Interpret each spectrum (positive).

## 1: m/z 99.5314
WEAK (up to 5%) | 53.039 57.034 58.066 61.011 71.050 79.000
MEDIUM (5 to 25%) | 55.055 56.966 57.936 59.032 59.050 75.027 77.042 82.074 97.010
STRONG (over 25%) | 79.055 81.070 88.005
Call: No confident formula. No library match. Observed at 17.0 min.

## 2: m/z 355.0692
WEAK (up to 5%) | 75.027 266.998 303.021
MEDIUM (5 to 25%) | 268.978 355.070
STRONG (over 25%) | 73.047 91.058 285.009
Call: Reads as siloxane background ion. Confidence 0.95. Observed at 16.9 min.

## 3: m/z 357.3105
MEDIUM (5 to 25%) | 61.040 67.055 [C5H7+] 69.071 [C5H9+] 81.070 [C6H9+] 83.086 [C6H11+] 85.102 [C6H13+] 97.102 [C7H13+] 103.051 [C3H7N2O2+] 109.102 [C8H13+] 117.066 [C4H9N2O2+] 264.268
STRONG (over 25%) | 57.071 [C4H9+] 60.045 [C2H6NO+] 71.086 [C5H11+] 74.061 [C3H8NO+] 85.040 [C3H5N2O+] 87.056 [C3H7N2O+] 95.086 [C7H11+] 254.284 282.279 297.279 357.311 [precursor]
Call: Best ion formula, uncertain: C20H41N2O3+. Confidence 0.78. Observed at 16.8 min.

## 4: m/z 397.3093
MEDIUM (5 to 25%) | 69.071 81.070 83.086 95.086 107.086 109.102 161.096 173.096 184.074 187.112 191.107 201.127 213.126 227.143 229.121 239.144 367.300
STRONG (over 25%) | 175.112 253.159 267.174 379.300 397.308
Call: Mass differences fit H2O to 379.300, CH2O to 367.300. Low-mass fragments fit 109.102 C8H13+, 107.086 C8H11+, 95.086 C7H11+, 83.086 C6H11+, 81.070 C6H9+, 69.071 C5H9+. No confident formula. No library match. Observed at 16.9 min.

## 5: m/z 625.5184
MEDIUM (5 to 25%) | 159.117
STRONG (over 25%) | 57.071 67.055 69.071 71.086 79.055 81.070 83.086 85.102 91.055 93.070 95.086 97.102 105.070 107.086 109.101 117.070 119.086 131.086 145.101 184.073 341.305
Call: Tentative formulas, best first: C41H69O4+, score 0.88. If right, neutral C41H68O4, [M+H]+. If C41H69O4+: main product ions: 341.305 C21H41O3+, 159.117 C12H15+, 145.101 C11H13+, 131.086 C10H11+, 119.086 C9H11+, 117.070 C9H9+, 109.101 C8H13+, 107.086 C8H11+, 105.070 C8H9+, 97.102 C7H13+, 95.086 C7H11+, 93.070 C7H9+, 91.055 C7H7+, 85.102 C6H13+, 83.086 C6H11+, 81.070 C6H9+, 79.055 C6H7+, 71.086 C5H11+, 69.071 C5H9+, 67.055 C5H7+, 57.071 C4H9+. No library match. Observed at 16.6 min.

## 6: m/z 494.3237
WEAK (up to 5%) | 265.253 [C18H33O+] 353.268
MEDIUM (5 to 25%) | 55.055 [C4H7+] 57.034 [C3H5O+] 57.071 [C4H9+] 67.055 [C5H7+] 69.071 [C5H9+] 71.086 [C5H11+] 81.071 [C6H9+] 83.086 [C6H11+] 95.086 [C7H11+] 97.102 [C7H13+] 109.101 [C8H13+] 111.117 [C8H15+] 121.101 [C9H13+] 123.117 [C9H15+] 135.117 [C10H15+] 184.074 [C5H15NO4P+] 353.305 406.343
STRONG (over 25%) | 58.066 [C3H8N+] 339.289
Call: The ion is C24H49NO7P+. Likely class: Glycerophospholipids. Confidence 0.96. Observed at 16.6 min.

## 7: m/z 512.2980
WEAK (up to 5%) | 57.034 69.070 85.102 [C6H13+] 111.117 123.117 170.056
MEDIUM (5 to 25%) | 57.071 [C4H9+] 60.045 [C2H6NO+] 71.086 [C5H11+] 81.070 [C6H9+] 83.086 [C6H11+] 95.086 [C7H11+] 97.101 [C7H13+] 98.985 [H4O4P+] 106.050 [C3H8NO3+] 109.101 [C8H13+] 173.021 [C3H10O6P+] 184.073 [C5H15NO4P+] 340.285 [C20H38NO3+]
STRONG (over 25%) | 88.040 [C3H6NO2+] 155.010 [C3H8O5P+] 327.289
Call: The ion is C23H47NO9P+. Likely class: Glycerophospholipids. Confidence 1.00. Observed at 16.9 min.

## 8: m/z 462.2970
MEDIUM (5 to 25%) | 57.071 [C4H9+] 67.055 [C5H7+] 71.086 [C5H11+] 81.070 [C6H9+] 83.086 [C6H11+] 86.097 [C5H12N+] 95.086 [C7H11+] 99.045 [C5H7O2+] 109.102 [C8H13+] 121.102 [C9H13+] 135.117 [C10H15+] 265.253 [C18H33O+] 288.762 290.855 339.288
STRONG (over 25%) | 155.010 [C3H8O5P+] 184.073 [C5H15NO4P+] 308.296 [C20H38NO+]
Call: Best ion formula, uncertain: C23H45NO6P+. Another ion of the same compound would help confirm this. Confidence 0.78. Observed at 16.7 min.

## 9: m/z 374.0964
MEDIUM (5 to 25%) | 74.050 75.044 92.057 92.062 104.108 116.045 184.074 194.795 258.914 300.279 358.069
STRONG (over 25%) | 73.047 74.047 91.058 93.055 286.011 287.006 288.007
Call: Low-mass fragments fit 104.108 C5H14NO+, 93.055 C3H9O3+, 75.044 C3H7O2+. No confident formula. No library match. Observed at 16.9 min.

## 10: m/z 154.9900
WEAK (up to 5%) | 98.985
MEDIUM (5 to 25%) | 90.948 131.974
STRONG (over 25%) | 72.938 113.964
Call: Reads as inorganic or metal-containing ion. Confidence 0.80. Observed at 16.8 min.

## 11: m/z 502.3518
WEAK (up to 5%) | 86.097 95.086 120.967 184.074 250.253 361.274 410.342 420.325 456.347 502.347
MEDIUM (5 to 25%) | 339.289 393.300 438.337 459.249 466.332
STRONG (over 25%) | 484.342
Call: The ion is C30H48NO5+. Observed at 16.9 min.

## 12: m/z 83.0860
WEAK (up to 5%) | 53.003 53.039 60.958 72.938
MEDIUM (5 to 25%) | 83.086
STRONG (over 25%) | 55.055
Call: Mass differences fit C2H4 to 55.055. Low-mass fragments fit 55.055 C4H7+. No confident formula. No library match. Observed at 16.7 min.

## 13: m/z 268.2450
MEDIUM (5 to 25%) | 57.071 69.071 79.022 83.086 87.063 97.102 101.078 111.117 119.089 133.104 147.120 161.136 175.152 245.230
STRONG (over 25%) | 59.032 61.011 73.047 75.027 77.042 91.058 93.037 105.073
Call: No confident formula. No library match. Observed at 16.8 min.

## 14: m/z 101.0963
WEAK (up to 5%) | 56.966 57.071 59.931 60.045
MEDIUM (5 to 25%) | 59.050 [C3H7O+] 101.096 [precursor]
STRONG (over 25%) | 55.055 [C4H7+] 83.086 [C6H11+]
Call: Ion C6H13O+, likely [M+H]+ of C6H12O; structure open. Confidence 0.89. Observed at 16.6 min.
Ranked candidates for C6H12O [M+H]+: Ethyl isopropyl ketone, CCC(=O)C(C)C 0.12; Methyl isobutyl ketone, CC(=O)CC(C)C 0.03; not listed 0.85

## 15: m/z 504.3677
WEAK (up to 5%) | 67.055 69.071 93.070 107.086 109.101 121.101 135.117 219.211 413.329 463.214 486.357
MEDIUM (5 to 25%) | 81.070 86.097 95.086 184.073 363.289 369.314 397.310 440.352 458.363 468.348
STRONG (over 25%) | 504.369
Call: Mass differences fit 2 H2O to 468.348, CH2O2 + H2O to 440.352. Low-mass fragments fit 135.117 C10H15+, 121.101 C9H13+, 109.101 C8H13+, 107.086 C8H11+, 95.086 C7H11+, 93.070 C7H9+, 86.097 C5H12N+, 81.070 C6H9+, 69.071 C5H9+, 67.055 C5H7+. No confident formula. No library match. Observed at 16.7 min.

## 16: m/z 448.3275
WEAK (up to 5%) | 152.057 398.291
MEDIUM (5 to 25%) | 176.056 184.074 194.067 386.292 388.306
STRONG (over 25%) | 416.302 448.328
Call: Tentative formulas, best first: C23H46NO7+, score 0.27. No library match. Observed at 16.6 min.

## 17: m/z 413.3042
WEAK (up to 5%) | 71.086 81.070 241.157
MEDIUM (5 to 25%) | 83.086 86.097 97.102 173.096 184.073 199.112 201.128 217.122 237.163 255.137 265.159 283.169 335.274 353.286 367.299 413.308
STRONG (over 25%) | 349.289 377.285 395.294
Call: Best ion formula, uncertain: C27H41O3+. Observed at 16.9 min.

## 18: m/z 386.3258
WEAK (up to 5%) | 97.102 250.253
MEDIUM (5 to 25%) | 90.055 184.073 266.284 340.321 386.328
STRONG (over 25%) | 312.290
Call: The ion is C22H44NO4+. Observed at 17.0 min.

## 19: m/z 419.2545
WEAK (up to 5%) | 55.055 [C4H7+] 93.070 107.086 [C8H11+] 111.081 111.117 [C8H15+] 123.117 [C9H15+] 184.074 247.242
MEDIUM (5 to 25%) | 57.071 [C4H9+] 67.055 [C5H7+] 69.071 [C5H9+] 81.070 [C6H9+] 83.086 [C6H11+] 95.086 [C7H11+] 97.102 [C7H13+] 109.102 [C8H13+] 121.101 [C9H13+] 135.117 [C10H15+] 149.133 [C11H17+] 265.251
STRONG (over 25%) | 98.985 [H4O4P+] 155.010 [C3H8O5P+]
Call: Tentatively CPA(18:1(9Z)/0:0), CCCCCCCCC=CCCCCCCCC(=O)OCC1COP(=O)(O)O1 or a related isomer (C21H39O6P, [M+H]+). Confidence 0.50. Observed at 16.7 min.

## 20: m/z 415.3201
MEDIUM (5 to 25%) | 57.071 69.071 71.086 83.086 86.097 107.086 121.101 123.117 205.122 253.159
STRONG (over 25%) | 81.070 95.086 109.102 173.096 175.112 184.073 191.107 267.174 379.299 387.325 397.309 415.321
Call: Low-mass fragments fit 123.117 C9H15+, 121.101 C9H13+, 109.102 C8H13+, 107.086 C8H11+, 95.086 C7H11+, 86.097 C5H12N+, 83.086 C6H11+, 81.070 C6H9+, 71.086 C5H11+, 69.071 C5H9+, 57.071 C4H9+. No confident formula. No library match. Observed at 16.9 min.

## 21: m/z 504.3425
WEAK (up to 5%) | 69.070 [C5H9+] 71.074 83.086 93.070 [C7H9+] 97.102 105.070 107.086 121.101 [C9H13+]
MEDIUM (5 to 25%) | 67.055 [C5H7+] 81.070 [C6H9+] 92.037 95.086 [C7H11+] 109.102 [C8H13+] 125.000 [C2H6O4P+] 181.026 [C5H10O5P+] 184.073 [C5H15NO4P+] 363.290 [C23H39O3+] 445.271 [C23H42O6P+] 486.350
STRONG (over 25%) | 86.097 [C5H12N+] 163.015 [C5H8O4P+] 504.345 [precursor]
Call: Best ion formula, uncertain: C26H51NO6P+. Confidence 0.84. Observed at 16.9 min.

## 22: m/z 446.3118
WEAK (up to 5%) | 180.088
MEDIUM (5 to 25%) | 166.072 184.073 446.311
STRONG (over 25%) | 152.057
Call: No confident formula. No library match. Observed at 17.0 min.

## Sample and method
Organism or sample type: Caenorhabditis elegans
Instrument: Q Exactive HF
Preparation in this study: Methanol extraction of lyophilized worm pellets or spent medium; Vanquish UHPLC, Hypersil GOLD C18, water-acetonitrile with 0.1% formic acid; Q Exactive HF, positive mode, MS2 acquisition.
Material: worm body (endo-metabolome)
Method: MS2 acquisition: top5
Genotype: wild type (N2)
Title: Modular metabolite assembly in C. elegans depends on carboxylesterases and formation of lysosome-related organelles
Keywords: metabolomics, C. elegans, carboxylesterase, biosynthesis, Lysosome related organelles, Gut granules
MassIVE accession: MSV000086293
